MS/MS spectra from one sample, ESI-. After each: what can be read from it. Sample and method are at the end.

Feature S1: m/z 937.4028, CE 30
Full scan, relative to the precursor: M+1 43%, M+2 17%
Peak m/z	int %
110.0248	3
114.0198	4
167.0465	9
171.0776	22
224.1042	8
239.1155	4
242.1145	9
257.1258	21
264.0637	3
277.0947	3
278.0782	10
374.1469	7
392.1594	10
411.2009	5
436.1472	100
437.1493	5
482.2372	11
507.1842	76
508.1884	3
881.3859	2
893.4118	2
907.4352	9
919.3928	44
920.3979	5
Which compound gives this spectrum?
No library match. No confident formula. Neutral losses: H2O to 919.3928. Fragments with one fitting formula: 171.0776 C7H11N2O3-. Retention 2.8 min.

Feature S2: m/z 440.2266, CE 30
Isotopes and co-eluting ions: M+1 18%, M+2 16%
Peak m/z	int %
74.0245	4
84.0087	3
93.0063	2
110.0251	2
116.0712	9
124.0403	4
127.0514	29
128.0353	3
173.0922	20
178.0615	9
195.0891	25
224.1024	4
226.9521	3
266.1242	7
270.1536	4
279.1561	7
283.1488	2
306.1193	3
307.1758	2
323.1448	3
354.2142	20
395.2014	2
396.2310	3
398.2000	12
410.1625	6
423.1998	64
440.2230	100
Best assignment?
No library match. Formula candidates: C18H30N7O6- 0.30. Neutral losses: NH3 to 423.1998. Fragments with one fitting formula: 128.0353 C5H6NO3-, 127.0514 C5H7N2O2-, 124.0403 C6H6NO2-, 84.0087 C3H2NO2-, 74.0245 C2H4NO2-. Retention 2.9 min.

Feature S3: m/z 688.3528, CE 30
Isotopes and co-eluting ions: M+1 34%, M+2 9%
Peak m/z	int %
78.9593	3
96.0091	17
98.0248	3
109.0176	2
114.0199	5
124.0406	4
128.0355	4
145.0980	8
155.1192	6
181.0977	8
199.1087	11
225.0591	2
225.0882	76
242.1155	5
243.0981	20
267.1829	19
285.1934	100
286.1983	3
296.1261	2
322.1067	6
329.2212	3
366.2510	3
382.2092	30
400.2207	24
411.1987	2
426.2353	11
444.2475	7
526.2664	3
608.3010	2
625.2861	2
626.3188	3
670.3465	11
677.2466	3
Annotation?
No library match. No confident formula. Fragments with one fitting formula: 155.1192 C8H15N2O-, 145.0980 C6H13N2O2-, 114.0199 C4H4NO3-, 96.0091 C4H2NO2-. Retention 3.0 min.

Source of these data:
Species: Lacticaseibacillus casei
Mass spectrometer: Thermo Orbitrap Exploris 120
Dose: 1.5 mM
Method: negative ion mode, reversed phase
Medium: MRS
Time: 2 hours
Treatment: hydrogen peroxide oxidative stress
Genotype: evolved strain
Material: bacterial cells
Project: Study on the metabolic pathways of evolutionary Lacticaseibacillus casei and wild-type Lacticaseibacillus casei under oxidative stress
